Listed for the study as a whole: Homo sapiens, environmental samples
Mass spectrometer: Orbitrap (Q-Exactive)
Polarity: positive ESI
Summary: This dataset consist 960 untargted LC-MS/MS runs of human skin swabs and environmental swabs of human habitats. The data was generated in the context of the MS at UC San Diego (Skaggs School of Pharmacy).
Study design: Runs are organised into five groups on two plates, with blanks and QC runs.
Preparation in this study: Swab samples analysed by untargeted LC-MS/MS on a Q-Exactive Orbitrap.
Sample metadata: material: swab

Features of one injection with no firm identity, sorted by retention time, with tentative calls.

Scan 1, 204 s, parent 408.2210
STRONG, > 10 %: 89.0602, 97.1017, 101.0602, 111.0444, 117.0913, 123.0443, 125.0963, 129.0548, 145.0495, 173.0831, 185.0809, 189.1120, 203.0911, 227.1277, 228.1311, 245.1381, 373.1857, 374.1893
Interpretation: Ion formula probably C18H34NO9+.

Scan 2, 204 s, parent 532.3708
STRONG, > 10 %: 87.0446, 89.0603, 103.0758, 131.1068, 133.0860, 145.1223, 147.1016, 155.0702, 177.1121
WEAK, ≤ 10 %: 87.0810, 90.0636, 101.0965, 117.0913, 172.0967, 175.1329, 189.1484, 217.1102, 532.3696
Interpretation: Ion formula probably C24H54NO11+. A better scan would help confirm this. Confidence 0.78.

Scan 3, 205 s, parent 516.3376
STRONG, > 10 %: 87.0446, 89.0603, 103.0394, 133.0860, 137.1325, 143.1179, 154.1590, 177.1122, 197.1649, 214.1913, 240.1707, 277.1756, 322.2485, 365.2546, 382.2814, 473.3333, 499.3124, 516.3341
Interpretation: Candidate ion formulas, none certain: C24H46N5O7+ (score 0.29, explains 97%). Precursor loses NH3 to 499.3124, HNCO to 473.3333. Low-mass fragments fit 154.1590 C10H20N+, 143.1179 C7H15N2O+, 137.1325 C10H17+, 89.0603 C4H9O2+, 87.0446 C4H7O2+.

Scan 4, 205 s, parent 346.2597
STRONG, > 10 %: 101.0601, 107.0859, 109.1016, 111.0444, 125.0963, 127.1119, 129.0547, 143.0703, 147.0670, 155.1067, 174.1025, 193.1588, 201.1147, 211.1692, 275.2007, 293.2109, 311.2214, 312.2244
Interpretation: C18H36NO5+; most likely C18H32O5 as [M+NH4]+. No structure assigned. Confidence 0.87.

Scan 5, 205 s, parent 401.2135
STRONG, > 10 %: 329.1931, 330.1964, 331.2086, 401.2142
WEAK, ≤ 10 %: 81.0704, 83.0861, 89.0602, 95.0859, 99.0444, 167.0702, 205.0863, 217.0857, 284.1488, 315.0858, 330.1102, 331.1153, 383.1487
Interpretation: Candidate ion formulas, none certain: C24H33O3S+ (score 0.12, explains 68%). Low-mass fragments fit 83.0861 C6H11+.

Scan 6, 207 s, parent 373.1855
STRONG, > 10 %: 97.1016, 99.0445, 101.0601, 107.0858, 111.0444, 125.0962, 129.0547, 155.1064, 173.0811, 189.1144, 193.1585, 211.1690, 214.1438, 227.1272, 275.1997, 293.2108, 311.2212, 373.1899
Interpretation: Precursor loses C6H10O4 to 227.1272. Low-mass fragments fit 125.0962 C8H13O+, 111.0444 C6H7O2+, 107.0858 C8H11+, 101.0601 C5H9O2+, 97.1016 C7H13+.

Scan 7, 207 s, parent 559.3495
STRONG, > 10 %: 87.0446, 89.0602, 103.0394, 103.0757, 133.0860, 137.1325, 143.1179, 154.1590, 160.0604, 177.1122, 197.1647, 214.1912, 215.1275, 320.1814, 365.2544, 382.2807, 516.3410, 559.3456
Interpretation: Low-mass fragments fit 143.1179 C7H15N2O+, 103.0757 C5H11O2+, 103.0394 C4H7O3+, 89.0602 C4H9O2+, 87.0446 C4H7O2+.

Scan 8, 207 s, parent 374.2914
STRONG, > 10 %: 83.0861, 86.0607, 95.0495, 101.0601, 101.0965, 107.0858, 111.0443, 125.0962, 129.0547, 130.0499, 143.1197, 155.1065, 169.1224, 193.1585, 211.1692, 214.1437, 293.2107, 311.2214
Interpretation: Ion formula probably C20H40NO5+. Confidence 0.74.

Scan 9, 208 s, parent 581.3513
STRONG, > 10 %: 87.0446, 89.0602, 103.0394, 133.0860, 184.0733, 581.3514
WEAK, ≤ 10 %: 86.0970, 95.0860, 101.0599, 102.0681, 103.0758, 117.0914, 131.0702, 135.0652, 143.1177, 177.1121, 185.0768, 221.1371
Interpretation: Low-mass fragments fit 103.0758 C5H11O2+, 103.0394 C4H7O3+, 89.0602 C4H9O2+, 87.0446 C4H7O2+, 86.0970 C5H12N+.

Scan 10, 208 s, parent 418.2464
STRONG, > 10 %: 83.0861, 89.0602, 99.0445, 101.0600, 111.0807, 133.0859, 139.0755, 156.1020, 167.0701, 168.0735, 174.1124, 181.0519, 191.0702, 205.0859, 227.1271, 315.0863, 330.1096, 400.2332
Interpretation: Low-mass fragments fit 156.1020 C8H14NO2+, 111.0807 C7H11O+, 101.0600 C5H9O2+, 89.0602 C4H9O2+, 83.0861 C6H11+.

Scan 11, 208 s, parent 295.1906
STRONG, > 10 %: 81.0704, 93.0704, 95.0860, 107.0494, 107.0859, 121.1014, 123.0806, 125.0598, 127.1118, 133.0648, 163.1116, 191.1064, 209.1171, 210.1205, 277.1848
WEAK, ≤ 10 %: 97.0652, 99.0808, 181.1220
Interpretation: C17H27O4+; most likely C17H26O4 as [M+H]+. No structure assigned. Confidence 0.89.

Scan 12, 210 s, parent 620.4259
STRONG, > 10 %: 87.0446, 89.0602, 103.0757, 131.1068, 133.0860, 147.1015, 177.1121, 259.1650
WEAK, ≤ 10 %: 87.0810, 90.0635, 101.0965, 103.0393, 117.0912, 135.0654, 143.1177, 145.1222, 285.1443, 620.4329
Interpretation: Low-mass fragments fit 131.1068 C7H15O2+, 117.0912 C6H13O2+, 103.0757 C5H11O2+, 89.0602 C4H9O2+, 87.0446 C4H7O2+.

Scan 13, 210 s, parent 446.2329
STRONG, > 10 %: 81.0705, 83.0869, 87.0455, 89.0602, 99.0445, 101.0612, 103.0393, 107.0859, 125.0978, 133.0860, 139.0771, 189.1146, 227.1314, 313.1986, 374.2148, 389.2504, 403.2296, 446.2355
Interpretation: Low-mass fragments fit 107.0859 C8H11+, 103.0393 C4H7O3+, 99.0445 C5H7O2+, 89.0602 C4H9O2+, 81.0705 C6H9+.

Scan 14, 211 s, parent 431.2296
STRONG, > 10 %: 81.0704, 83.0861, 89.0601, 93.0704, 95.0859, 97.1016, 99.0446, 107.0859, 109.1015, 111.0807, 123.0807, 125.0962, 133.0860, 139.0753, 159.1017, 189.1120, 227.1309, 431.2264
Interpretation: Ion formula probably C21H35O9+. A better scan would help confirm this. Confidence 0.57.

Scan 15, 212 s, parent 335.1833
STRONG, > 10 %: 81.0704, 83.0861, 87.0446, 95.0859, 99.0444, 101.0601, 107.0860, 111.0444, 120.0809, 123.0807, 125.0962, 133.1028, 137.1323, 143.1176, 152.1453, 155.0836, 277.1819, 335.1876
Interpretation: Low-mass fragments fit 120.0809 C8H10N+, 111.0444 C6H7O2+, 87.0446 C4H7O2+, 83.0861 C6H11+, 81.0704 C6H9+.

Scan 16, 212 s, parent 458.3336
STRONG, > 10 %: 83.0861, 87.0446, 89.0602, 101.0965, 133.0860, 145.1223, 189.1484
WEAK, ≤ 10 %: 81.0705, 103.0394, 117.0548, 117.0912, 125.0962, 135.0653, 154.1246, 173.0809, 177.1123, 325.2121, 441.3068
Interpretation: Peaks explained: 189.1484 C10H21O3+, 145.1223 C8H17O2+, 101.0965 C6H13O+, 89.0602 C4H9O2+, 87.0446 C4H7O2+, 83.0861 C6H11+. Ion formula probably C21H48NO9+. Confidence 0.68.

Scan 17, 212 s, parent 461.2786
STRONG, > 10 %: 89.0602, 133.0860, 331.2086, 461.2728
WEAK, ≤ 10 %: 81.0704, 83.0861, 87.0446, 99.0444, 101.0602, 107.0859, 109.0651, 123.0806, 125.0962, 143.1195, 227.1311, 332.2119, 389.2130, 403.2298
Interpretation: Candidate ion formulas, none certain: C21H41N4O5S+ (score 0.12, explains 89%). Low-mass fragments fit 125.0962 C8H13O+, 99.0444 C5H7O2+, 89.0602 C4H9O2+, 87.0446 C4H7O2+, 83.0861 C6H11+.

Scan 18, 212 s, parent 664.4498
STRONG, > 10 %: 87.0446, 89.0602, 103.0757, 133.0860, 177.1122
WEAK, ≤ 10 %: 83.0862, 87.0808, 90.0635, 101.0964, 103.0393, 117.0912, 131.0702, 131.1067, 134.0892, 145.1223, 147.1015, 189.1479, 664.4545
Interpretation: C30H66NO14+; most likely C30H62O14 as [M+NH4]+. No structure assigned. Class: Organooxygen compounds. A better scan would help confirm this. Confidence 0.88.
Possible structures for C30H62O14 [M+NH4]+ (probability): CCCCOCCOCCOCCOCCOCCOCCOCCOCCOCCOCCOCCOCCOCCO (in silico), p=15% | CC(C)COCCOCCOCCOCCOCCOCCOCCOCCOCCOCCOCCOCCOCCO, p=4% | none of these, p=81%

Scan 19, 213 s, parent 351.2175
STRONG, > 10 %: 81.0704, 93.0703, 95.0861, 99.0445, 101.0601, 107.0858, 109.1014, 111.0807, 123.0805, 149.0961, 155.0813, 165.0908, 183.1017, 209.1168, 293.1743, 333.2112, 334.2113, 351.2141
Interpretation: Low-mass fragments fit 149.0961 C10H13O+, 107.0858 C8H11+, 101.0601 C5H9O2+, 99.0445 C5H7O2+, 95.0861 C7H11+.

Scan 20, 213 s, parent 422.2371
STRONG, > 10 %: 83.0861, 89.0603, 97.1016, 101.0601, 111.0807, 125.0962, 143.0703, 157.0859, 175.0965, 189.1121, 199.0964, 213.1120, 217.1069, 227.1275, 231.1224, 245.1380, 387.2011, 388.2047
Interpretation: Fragment formulas: 387.2011 C19H31O8+, 227.1275 C12H19O4+, 213.1120 C11H17O4+. Ion formula probably C19H36NO9+.

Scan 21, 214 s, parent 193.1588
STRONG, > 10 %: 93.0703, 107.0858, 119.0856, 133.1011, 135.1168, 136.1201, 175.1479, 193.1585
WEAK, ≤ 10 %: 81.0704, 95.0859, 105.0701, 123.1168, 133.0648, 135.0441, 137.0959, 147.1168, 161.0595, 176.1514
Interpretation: C13H21O+; most likely C13H20O as [M+H]+. No structure assigned. Confidence 0.80.
Possible structures for C13H20O [M+H]+ (probability): Ionone, CC(=O)C=CC1C(C)=CCCC1(C)C, p=10% | 1-(3-methyl-6-prop-1-en-2-ylcyclohex-2-en-1-yl)propan-2-one, C=C(C)C1CCC(C)=CC1CC(C)=O, p=5% | pseudoionone, CC(=O)C=CC=C(C)CCC=C(C)C, p=4% | none of these, p=81%

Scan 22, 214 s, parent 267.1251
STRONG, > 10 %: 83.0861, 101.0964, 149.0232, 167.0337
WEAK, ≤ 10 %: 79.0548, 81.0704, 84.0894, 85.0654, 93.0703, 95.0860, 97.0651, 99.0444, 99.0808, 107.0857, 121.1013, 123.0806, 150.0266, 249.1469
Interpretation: Low-mass fragments fit 101.0964 C6H13O+, 95.0860 C7H11+, 83.0861 C6H11+, 81.0704 C6H9+, 79.0548 C6H7+.

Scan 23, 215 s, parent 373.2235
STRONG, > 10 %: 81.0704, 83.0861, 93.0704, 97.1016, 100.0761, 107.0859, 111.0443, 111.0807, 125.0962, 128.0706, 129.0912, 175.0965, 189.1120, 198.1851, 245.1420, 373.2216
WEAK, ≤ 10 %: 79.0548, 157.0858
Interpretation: Ion formula probably C19H33O7+. A better scan would help confirm this. Confidence 0.62.

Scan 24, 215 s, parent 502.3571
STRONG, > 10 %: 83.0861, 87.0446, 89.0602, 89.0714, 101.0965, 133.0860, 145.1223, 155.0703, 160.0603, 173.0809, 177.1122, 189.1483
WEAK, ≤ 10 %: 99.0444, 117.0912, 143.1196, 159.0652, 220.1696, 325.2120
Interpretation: Low-mass fragments fit 145.1223 C8H17O2+, 101.0965 C6H13O+, 89.0714 C3H9N2O+, 89.0602 C4H9O2+, 87.0446 C4H7O2+.

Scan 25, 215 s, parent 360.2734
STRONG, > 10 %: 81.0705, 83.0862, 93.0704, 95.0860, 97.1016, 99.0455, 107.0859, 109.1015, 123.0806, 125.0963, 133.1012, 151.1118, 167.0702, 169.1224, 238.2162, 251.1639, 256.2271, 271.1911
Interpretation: Candidate ion formulas, none certain: C19H38NO5+ (score 0.50, explains 82%). Low-mass fragments fit 125.0963 C8H13O+, 107.0859 C8H11+, 95.0860 C7H11+, 93.0704 C7H9+, 83.0862 C6H11+.
